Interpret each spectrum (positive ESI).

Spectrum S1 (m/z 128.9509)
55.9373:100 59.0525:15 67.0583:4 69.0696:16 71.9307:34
Reads as inorganic or metal-containing ion. Retention time: 4.8 min.

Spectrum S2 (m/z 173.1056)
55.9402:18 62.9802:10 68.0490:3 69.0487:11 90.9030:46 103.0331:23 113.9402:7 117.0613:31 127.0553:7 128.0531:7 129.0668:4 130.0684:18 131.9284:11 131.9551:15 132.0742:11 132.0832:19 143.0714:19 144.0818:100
Fragments with one fitting formula: 143.0714 C7H11O3+. Retention time: 4.8 min.

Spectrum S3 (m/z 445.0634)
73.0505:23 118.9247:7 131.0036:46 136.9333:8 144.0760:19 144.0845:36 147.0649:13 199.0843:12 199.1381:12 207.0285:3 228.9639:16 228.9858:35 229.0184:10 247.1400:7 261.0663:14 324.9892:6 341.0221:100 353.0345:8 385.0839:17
Formula candidates: C19H17N4O5S2+, score 0.09. Retention time: 4.8 min.

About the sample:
Source given for the study: vinegar
Acquired on: Agilent 5977B,  TripleTOF5600
Sample: material: commercial vinegar
Study: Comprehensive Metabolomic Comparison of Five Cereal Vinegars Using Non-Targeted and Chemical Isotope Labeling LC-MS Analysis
Keywords: GC-MS, LC-MS
